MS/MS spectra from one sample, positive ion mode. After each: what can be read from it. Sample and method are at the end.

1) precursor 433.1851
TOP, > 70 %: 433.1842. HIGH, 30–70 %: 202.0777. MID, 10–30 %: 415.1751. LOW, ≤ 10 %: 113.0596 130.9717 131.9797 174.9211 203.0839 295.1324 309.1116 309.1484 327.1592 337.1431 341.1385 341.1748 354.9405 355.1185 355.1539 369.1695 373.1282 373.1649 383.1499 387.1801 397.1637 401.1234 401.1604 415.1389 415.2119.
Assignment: Ion C23H29O8+, likely [M+H]+ of C23H28O8; structure open. Retention time: 378 s.
Peak formulas, by exact mass: m/z 433.1842 precursor; m/z 415.1751 C23H27O7+; m/z 401.1604 C22H25O7+; m/z 397.1637 C23H25O6+; m/z 387.1801 C22H27O6+; m/z 383.1499 C22H23O6+; m/z 373.1649 C21H25O6+; m/z 373.1282 C20H21O7+; m/z 369.1695 C22H25O5+; m/z 355.1539 C21H23O5+; m/z 355.1185 C20H19O6+; m/z 341.1748 C21H25O4+; m/z 341.1385 C20H21O5+; m/z 337.1431 C21H21O4+; m/z 327.1592 C20H23O4+; m/z 309.1484 C20H21O3+; m/z 295.1324 C19H19O3+; m/z 113.0596 C6H9O2+

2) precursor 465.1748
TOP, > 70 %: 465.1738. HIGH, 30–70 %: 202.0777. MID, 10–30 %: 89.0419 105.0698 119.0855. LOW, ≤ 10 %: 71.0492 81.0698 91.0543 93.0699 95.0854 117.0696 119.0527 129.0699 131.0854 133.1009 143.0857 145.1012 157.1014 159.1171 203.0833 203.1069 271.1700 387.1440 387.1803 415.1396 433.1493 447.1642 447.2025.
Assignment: Best ion formula, uncertain: C23H29O10+. This scan alone may not settle the call. Retention time: 380 s.
Peak formulas, by exact mass: m/z 465.1738 precursor; m/z 447.1642 C23H27O9+; m/z 433.1493 C22H25O9+; m/z 415.1396 C22H23O8+; m/z 387.1803 C22H27O6+; m/z 387.1440 C21H23O7+; m/z 271.1700 C18H23O2+; m/z 203.1069 C13H15O2+; m/z 159.1171 C12H15+; m/z 157.1014 C12H13+; m/z 145.1012 C11H13+; m/z 143.0857 C11H11+; m/z 133.1009 C10H13+; m/z 131.0854 C10H11+; m/z 129.0699 C10H9+; m/z 119.0855 C9H11+; m/z 117.0696 C9H9+; m/z 105.0698 C8H9+; m/z 95.0854 C7H11+; m/z 93.0699 C7H9+; m/z 91.0543 C7H7+; m/z 81.0698 C6H9+; m/z 71.0492 C4H7O+

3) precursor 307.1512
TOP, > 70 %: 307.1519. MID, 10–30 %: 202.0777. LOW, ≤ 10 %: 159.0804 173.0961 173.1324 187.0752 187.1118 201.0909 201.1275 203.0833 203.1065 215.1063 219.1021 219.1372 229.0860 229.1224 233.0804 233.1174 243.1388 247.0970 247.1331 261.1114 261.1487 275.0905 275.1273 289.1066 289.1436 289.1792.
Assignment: Unassigned. Retention time: 385 s.

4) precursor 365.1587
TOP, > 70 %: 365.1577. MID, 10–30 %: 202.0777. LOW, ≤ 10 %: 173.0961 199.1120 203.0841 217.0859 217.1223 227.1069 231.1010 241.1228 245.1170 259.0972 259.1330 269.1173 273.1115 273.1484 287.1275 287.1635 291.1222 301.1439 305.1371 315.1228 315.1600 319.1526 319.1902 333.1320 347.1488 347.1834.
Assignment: Ion C19H25O7+, likely [M+H]+ of C19H24O7; structure open. Retention time: 387 s.
Peak formulas, by exact mass: m/z 365.1577 precursor; m/z 347.1488 C19H23O6+; m/z 315.1228 C18H19O5+; m/z 301.1439 C18H21O4+; m/z 291.1222 C16H19O5+; m/z 287.1635 C18H23O3+; m/z 287.1275 C17H19O4+; m/z 273.1484 C17H21O3+; m/z 273.1115 C16H17O4+; m/z 269.1173 C17H17O3+; m/z 259.1330 C16H19O3+; m/z 259.0972 C15H15O4+; m/z 245.1170 C15H17O3+; m/z 241.1228 C16H17O2+; m/z 231.1010 C14H15O3+; m/z 227.1069 C15H15O2+; m/z 217.1223 C14H17O2+; m/z 217.0859 C13H13O3+; m/z 199.1120 C14H15O+; m/z 173.0961 C12H13O+

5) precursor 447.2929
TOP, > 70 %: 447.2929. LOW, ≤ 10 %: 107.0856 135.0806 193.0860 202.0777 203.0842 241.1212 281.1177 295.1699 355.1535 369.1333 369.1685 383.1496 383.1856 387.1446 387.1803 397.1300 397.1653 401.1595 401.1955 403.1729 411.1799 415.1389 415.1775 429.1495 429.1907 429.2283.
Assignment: The ion is C21H44NaO8+. This ion alone may not settle the call. Retention time: 388 s.

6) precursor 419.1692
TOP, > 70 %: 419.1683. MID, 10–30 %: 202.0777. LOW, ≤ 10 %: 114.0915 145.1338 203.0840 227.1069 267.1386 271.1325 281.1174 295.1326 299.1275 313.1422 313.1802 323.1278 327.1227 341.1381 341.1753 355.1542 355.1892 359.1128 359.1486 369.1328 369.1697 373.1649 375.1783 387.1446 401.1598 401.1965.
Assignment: Ion C22H27O8+, likely [M+H]+ of C22H26O8; structure open. Retention time: 391 s.
Peak formulas, by exact mass: m/z 419.1683 precursor; m/z 401.1598 C22H25O7+; m/z 387.1446 C21H23O7+; m/z 373.1649 C21H25O6+; m/z 369.1328 C21H21O6+; m/z 359.1486 C20H23O6+; m/z 359.1128 C19H19O7+; m/z 355.1542 C21H23O5+; m/z 341.1753 C21H25O4+; m/z 341.1381 C20H21O5+; m/z 327.1227 C19H19O5+; m/z 323.1278 C20H19O4+; m/z 313.1802 C20H25O3+; m/z 299.1275 C18H19O4+; m/z 295.1326 C19H19O3+; m/z 281.1174 C18H17O3+; m/z 271.1325 C17H19O3+; m/z 267.1386 C18H19O2+; m/z 227.1069 C15H15O2+

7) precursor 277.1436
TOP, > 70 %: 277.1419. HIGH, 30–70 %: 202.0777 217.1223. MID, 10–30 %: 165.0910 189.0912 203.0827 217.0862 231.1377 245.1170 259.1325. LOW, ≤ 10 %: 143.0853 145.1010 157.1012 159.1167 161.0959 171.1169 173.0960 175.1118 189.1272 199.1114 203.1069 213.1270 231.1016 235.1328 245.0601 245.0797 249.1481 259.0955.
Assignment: The ion is C16H21O4+. Retention time: 395 s.
Peak formulas, by exact mass: m/z 277.1419 precursor; m/z 259.1325 C16H19O3+; m/z 249.1481 C15H21O3+; m/z 245.1170 C15H17O3+; m/z 235.1328 C14H19O3+; m/z 231.1377 C15H19O2+; m/z 231.1016 C14H15O3+; m/z 217.1223 C14H17O2+; m/z 217.0862 C13H13O3+; m/z 213.1270 C15H17O+; m/z 203.1069 C13H15O2+; m/z 199.1114 C14H15O+; m/z 189.1272 C13H17O+; m/z 189.0912 C12H13O2+; m/z 175.1118 C12H15O+; m/z 173.0960 C12H13O+; m/z 171.1169 C13H15+; m/z 165.0910 C10H13O2+; m/z 161.0959 C11H13O+; m/z 159.1167 C12H15+; m/z 157.1012 C12H13+; m/z 145.1010 C11H13+; m/z 143.0853 C11H11+

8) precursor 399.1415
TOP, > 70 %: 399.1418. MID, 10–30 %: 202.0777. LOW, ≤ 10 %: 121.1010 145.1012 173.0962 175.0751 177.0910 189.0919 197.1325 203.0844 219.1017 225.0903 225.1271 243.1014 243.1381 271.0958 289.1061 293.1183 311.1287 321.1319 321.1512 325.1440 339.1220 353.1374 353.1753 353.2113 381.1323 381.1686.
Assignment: Best ion formula, uncertain: C20H24NaO7+. Retention time: 398 s.
Peak formulas, by exact mass: m/z 399.1418 precursor; m/z 339.1220 C20H19O5+; m/z 325.1440 C20H21O4+; m/z 311.1287 C19H19O4+; m/z 289.1061 C16H17O5+; m/z 271.0958 C16H15O4+; m/z 243.1381 C16H19O2+; m/z 243.1014 C15H15O3+; m/z 225.1271 C16H17O+; m/z 225.0903 C15H13O2+; m/z 219.1017 C13H15O3+; m/z 197.1325 C15H17+; m/z 189.0919 C12H13O2+; m/z 177.0910 C11H13O2+; m/z 175.0751 C11H11O2+; m/z 173.0962 C12H13O+; m/z 145.1012 C11H13+; m/z 121.1010 C9H13+

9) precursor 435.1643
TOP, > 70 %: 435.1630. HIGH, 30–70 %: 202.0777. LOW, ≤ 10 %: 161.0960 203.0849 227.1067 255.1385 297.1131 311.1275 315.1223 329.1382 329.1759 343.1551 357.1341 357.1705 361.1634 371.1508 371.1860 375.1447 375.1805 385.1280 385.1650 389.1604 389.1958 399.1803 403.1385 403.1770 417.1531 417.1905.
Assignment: Best ion formula, uncertain: C22H27O9+. Retention time: 404 s.
Peak formulas, by exact mass: m/z 435.1630 precursor; m/z 403.1385 C21H23O8+; m/z 389.1604 C21H25O7+; m/z 385.1280 C21H21O7+; m/z 375.1447 C20H23O7+; m/z 357.1705 C21H25O5+; m/z 357.1341 C20H21O6+; m/z 329.1382 C19H21O5+; m/z 315.1223 C18H19O5+; m/z 311.1275 C19H19O4+; m/z 297.1131 C18H17O4+; m/z 255.1385 C17H19O2+; m/z 227.1067 C15H15O2+; m/z 161.0960 C11H13O+

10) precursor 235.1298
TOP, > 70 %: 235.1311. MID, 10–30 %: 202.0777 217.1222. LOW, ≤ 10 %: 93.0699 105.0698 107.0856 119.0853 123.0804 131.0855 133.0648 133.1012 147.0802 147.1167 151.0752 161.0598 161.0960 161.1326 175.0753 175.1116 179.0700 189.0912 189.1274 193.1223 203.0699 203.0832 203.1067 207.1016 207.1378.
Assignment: Best ion formula, uncertain: C12H20NaO3+. This ion alone may not settle the call. Retention time: 408 s.

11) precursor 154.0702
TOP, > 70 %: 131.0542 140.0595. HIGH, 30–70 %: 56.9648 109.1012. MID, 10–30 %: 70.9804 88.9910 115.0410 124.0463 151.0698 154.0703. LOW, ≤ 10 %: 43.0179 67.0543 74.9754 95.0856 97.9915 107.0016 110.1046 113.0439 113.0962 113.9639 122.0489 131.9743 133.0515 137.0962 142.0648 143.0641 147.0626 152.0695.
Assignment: Small ions: 67.0543 C5H7+. Retention time: 409 s.

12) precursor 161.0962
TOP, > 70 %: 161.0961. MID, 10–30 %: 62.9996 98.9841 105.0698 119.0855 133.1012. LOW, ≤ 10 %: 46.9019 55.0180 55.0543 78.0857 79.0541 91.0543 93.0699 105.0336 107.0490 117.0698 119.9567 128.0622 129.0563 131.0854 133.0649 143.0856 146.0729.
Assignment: The ion is C11H13O+. Retention time: 415 s.
Peak formulas, by exact mass: m/z 161.0961 precursor; m/z 143.0856 C11H11+; m/z 133.1012 C10H13+; m/z 133.0649 C9H9O+; m/z 131.0854 C10H11+; m/z 119.0855 C9H11+; m/z 117.0698 C9H9+; m/z 105.0698 C8H9+; m/z 105.0336 C7H5O+; m/z 93.0699 C7H9+; m/z 91.0543 C7H7+; m/z 55.0543 C4H7+; m/z 55.0180 C3H3O+

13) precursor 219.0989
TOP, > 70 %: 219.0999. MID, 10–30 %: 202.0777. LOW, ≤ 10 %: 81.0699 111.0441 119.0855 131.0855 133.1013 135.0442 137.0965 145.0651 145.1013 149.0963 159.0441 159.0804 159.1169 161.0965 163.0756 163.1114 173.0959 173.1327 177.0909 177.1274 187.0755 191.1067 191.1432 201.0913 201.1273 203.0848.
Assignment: The ion is C11H16NaO3+. This ion alone may not settle the call. Retention time: 415 s.

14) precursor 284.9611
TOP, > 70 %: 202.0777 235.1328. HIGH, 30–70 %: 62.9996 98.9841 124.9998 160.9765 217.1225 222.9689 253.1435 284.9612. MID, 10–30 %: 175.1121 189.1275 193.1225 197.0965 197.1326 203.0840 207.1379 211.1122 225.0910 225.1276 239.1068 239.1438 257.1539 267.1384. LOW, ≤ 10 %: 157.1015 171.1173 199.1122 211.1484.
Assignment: The ion is C6H13Cl3O4P+. Retention time: 418 s.

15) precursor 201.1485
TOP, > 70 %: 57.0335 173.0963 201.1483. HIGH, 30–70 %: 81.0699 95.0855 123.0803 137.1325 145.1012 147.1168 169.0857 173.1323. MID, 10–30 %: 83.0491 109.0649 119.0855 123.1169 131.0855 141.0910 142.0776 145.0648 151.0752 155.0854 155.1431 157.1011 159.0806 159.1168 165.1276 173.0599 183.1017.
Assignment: Ion C11H21O3+, likely [M+H]+ of C11H20O3; structure open. Retention time: 418 s.
Peak formulas, by exact mass: m/z 201.1483 precursor; m/z 165.1276 C11H17O+; m/z 155.1431 C10H19O+; m/z 147.1168 C11H15+; m/z 141.0910 C8H13O2+; m/z 137.1325 C10H17+; m/z 131.0855 C10H11+; m/z 123.1169 C9H15+; m/z 123.0803 C8H11O+; m/z 119.0855 C9H11+; m/z 109.0649 C7H9O+; m/z 95.0855 C7H11+; m/z 83.0491 C5H7O+; m/z 81.0699 C6H9+; m/z 57.0335 C3H5O+

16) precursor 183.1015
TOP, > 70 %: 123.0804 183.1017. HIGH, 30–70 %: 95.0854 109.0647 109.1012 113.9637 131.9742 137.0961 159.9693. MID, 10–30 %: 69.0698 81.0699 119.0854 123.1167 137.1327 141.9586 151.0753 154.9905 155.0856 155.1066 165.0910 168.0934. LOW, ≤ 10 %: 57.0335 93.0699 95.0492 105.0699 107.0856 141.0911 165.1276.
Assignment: Ion C10H15O3+, likely [M+H]+ of C10H14O3; structure open. Retention time: 422 s.
Peak formulas, by exact mass: m/z 183.1017 precursor; m/z 165.0910 C10H13O2+; m/z 155.1066 C9H15O2+; m/z 151.0753 C9H11O2+; m/z 141.0911 C8H13O2+; m/z 137.0961 C9H13O+; m/z 123.0804 C8H11O+; m/z 119.0854 C9H11+; m/z 109.1012 C8H13+; m/z 109.0647 C7H9O+; m/z 107.0856 C8H11+; m/z 105.0699 C8H9+; m/z 95.0854 C7H11+; m/z 95.0492 C6H7O+; m/z 93.0699 C7H9+; m/z 81.0699 C6H9+; m/z 69.0698 C5H9+; m/z 57.0335 C3H5O+

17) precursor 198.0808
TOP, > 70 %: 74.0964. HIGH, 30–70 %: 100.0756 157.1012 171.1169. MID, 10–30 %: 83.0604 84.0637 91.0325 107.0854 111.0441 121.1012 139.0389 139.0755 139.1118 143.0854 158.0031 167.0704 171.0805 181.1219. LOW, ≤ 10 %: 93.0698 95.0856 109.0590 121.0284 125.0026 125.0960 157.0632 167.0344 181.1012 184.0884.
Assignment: Best ion formula, uncertain: C7H12N5S+. The call may need more than this one scan. Much of the strong signal is not assigned to this ion. Retention time: 422 s.

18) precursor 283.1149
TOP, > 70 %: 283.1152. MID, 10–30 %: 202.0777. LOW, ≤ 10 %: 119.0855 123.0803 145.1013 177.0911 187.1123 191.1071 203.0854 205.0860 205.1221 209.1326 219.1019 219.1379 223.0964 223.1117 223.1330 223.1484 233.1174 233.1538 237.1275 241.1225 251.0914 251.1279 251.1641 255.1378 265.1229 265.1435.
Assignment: Probably not a sample metabolite as such: calcium adduct ion, CaC12H23N2OS+. Retention time: 426 s.

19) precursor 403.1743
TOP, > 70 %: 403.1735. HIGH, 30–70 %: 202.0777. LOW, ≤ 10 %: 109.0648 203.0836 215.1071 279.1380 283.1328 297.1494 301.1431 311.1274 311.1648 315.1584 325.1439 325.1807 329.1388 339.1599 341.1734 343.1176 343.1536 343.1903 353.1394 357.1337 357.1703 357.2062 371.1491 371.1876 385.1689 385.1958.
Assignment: Ion C22H27O7+, likely [M+H]+ of C22H26O7; structure open. Retention time: 428 s.
Peak formulas, by exact mass: m/z 403.1735 precursor; m/z 371.1491 C21H23O6+; m/z 357.1703 C21H25O5+; m/z 357.1337 C20H21O6+; m/z 353.1394 C21H21O5+; m/z 343.1536 C20H23O5+; m/z 343.1176 C19H19O6+; m/z 339.1599 C21H23O4+; m/z 329.1388 C19H21O5+; m/z 325.1807 C21H25O3+; m/z 325.1439 C20H21O4+; m/z 315.1584 C19H23O4+; m/z 311.1648 C20H23O3+; m/z 311.1274 C19H19O4+; m/z 301.1431 C18H21O4+; m/z 297.1494 C19H21O3+; m/z 283.1328 C18H19O3+; m/z 279.1380 C19H19O2+; m/z 215.1071 C14H15O2+; m/z 109.0648 C7H9O+

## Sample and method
Listed for the study as a whole: Synechococcus, environmental samples
Instrument: Orbitrap Exploris 480
Preparation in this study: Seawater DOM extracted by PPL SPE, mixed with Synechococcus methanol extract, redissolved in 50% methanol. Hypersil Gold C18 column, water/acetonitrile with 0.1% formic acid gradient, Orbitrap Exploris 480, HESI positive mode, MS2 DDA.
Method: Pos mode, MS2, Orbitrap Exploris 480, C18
Material: marine DOM extract only
Study: DOM Interlab Ring Trial LCMS - Lab 26
MassIVE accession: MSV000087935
